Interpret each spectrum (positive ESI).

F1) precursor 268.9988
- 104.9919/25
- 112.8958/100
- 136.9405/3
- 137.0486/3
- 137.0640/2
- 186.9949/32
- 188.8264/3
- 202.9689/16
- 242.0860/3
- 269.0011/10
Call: Likely salt cluster ion: C6H9O6Na4+. Estimated probability 0.89. RT = 0.4 min

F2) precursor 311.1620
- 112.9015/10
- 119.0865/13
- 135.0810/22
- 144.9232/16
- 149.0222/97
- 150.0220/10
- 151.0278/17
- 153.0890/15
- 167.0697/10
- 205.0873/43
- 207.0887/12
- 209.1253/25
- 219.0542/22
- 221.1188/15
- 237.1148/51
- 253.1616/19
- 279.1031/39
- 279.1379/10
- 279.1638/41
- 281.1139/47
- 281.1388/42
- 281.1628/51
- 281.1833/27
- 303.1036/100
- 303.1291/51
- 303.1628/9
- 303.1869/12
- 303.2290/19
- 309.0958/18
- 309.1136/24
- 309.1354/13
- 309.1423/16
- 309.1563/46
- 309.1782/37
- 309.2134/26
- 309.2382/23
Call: Low-mass fragments fit 135.0810 C9H11O+, 119.0865 C9H11+. No confident formula. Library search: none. RT = 0.5 min

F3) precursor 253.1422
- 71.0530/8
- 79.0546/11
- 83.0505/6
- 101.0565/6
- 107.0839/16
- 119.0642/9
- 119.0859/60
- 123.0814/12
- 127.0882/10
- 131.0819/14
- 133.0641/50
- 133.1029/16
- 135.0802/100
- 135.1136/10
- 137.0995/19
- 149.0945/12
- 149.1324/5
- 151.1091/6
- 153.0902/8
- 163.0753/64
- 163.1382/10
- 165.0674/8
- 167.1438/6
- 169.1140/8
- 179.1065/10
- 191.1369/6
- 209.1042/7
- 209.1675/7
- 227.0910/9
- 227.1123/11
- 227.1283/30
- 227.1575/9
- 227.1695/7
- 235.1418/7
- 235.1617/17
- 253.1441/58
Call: Neutral losses: C6H10O4 to 107.0839. Low-mass fragments fit 167.1438 C11H19O+, 149.1324 C11H17+, 119.0859 C9H11+, 79.0546 C6H7+. Formula candidates: C14H21O4+, score 0.16. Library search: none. RT = 0.5 min

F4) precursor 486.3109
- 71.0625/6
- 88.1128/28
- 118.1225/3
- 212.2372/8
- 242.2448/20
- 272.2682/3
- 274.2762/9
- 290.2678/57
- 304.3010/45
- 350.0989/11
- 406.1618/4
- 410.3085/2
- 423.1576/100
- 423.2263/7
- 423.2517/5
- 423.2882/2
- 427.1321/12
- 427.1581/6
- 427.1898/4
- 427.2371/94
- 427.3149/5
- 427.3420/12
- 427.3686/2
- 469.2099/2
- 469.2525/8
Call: Neutral losses: C3H9N to 427.2371. Low-mass fragments fit 88.1128 C5H14N+. No confident formula. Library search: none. RT = 0.9 min

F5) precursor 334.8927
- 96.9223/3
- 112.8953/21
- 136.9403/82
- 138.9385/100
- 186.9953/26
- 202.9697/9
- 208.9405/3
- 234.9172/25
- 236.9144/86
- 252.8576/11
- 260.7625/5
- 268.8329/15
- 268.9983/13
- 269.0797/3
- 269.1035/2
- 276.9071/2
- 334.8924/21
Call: Likely inorganic or metal-containing ion. Estimated probability 0.80. RT = 0.4 min

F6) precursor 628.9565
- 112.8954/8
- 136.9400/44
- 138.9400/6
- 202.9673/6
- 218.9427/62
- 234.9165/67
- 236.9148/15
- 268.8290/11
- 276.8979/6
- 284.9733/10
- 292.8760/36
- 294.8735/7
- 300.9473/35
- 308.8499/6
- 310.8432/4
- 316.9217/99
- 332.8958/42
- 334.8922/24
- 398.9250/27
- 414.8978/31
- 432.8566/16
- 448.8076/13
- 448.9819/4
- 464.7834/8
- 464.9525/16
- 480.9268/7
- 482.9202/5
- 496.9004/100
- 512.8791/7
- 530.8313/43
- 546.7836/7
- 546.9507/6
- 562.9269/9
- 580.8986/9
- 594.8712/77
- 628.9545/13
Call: Likely inorganic or metal-containing ion. Estimated probability 0.80. RT = 0.4 min

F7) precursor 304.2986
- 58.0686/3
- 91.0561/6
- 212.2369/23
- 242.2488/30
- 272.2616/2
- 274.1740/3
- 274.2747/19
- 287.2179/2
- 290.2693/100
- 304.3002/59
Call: Ion formula probably C21H38N+. This scan alone may not settle the call. Much of the strong signal is not assigned to this ion. RT = 0.9 min

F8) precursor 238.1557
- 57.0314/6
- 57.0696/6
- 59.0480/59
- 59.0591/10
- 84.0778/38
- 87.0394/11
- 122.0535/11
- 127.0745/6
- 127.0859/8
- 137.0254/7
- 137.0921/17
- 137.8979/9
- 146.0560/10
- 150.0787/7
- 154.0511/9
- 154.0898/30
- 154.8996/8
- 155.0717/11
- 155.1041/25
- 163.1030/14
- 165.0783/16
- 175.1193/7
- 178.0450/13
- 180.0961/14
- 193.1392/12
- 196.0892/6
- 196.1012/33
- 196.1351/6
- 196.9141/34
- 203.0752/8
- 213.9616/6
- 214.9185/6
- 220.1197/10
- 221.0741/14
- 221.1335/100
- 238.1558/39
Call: Ion formula probably C12H20N3O2+. This spectrum alone may not be enough to confirm it. RT = 0.1 min

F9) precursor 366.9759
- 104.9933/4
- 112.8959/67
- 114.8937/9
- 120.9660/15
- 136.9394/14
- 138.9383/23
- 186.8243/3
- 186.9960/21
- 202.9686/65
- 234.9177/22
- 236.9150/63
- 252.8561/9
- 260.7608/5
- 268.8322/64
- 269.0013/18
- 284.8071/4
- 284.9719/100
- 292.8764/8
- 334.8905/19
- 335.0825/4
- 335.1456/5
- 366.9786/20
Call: Likely inorganic or metal-containing ion. Estimated probability 0.80. RT = 0.4 min

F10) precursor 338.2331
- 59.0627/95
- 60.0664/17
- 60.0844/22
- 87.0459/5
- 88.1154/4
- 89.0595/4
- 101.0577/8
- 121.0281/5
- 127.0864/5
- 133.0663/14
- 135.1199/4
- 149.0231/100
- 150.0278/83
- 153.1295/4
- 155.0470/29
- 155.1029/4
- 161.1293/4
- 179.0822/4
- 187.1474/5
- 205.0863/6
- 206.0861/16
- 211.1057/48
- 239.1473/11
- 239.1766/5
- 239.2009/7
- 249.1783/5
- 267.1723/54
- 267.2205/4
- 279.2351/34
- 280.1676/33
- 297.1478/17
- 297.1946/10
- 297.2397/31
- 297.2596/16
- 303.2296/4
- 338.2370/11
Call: Fragment formulas: 239.2009 C15H27O2+, 187.1474 C14H19+, 149.0231 C8H5O3+, 121.0281 C7H5O2+. Ion formula probably C19H32NO4+. Much of the strong signal is not assigned to this ion. RT = 1.1 min

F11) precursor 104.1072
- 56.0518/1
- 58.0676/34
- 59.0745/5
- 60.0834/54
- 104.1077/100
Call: Ion formula probably C5H14NO+. This spectrum alone may not be enough to confirm it. RT = 0.4 min

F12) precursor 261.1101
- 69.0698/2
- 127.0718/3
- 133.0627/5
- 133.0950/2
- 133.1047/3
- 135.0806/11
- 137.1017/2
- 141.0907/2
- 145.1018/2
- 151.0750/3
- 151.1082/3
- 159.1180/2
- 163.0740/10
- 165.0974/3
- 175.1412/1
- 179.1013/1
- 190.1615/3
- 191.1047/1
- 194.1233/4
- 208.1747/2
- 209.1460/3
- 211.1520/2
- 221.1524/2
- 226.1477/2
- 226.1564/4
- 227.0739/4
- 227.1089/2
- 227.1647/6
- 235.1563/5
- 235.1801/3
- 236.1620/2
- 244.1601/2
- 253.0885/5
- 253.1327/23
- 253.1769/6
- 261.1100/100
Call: The ion is C13H18NaO4+. Another ion of the same compound would help confirm this. RT = 0.5 min

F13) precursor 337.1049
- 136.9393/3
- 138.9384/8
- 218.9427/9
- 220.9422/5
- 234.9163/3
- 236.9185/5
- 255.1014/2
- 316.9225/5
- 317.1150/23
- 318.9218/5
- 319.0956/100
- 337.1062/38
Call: Neutral losses: H2O to 319.0956. Ion formula probably C20H17O5+. May be an in-source fragment. Estimated probability 0.63. RT = 0.4 min

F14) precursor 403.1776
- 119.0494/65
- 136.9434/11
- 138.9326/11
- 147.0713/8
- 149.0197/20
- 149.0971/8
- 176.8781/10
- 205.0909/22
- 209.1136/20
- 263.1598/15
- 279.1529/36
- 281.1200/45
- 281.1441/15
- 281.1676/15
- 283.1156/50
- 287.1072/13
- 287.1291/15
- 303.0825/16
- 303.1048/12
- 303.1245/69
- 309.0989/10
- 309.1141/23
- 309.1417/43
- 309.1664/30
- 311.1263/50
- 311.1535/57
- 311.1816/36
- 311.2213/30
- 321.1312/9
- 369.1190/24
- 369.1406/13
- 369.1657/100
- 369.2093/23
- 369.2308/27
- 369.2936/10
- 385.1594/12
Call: Ion formula probably C22H27O7+. This scan alone may not settle the call. Much of the strong signal is not assigned to this ion. RT = 0.5 min

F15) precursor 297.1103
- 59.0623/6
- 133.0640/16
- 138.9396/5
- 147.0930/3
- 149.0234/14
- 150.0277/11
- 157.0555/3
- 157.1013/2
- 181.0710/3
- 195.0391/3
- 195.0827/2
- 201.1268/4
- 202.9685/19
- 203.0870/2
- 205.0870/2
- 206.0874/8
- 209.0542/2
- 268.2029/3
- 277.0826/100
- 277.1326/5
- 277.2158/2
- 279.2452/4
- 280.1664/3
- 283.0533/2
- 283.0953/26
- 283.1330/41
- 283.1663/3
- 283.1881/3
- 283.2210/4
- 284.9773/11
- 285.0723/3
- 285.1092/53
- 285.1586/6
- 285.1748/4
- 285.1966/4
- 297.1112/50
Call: Ion formula probably C16H18NaO4+. RT = 0.5 min

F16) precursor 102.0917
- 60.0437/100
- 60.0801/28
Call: Neutral losses: C2H2O to 60.0801, C3H6 to 60.0437. Fragment formulas: 60.0801 C3H10N+, 60.0437 C2H6NO+. Ion formula probably C5H12NO+. Estimated probability 0.80. RT = 0.1 min

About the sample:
Organism: Mus musculus
Material: retinal tissue
Time: 1 year old
Genotype: Abca1/Abcg1 double knockout, rod specific
Project: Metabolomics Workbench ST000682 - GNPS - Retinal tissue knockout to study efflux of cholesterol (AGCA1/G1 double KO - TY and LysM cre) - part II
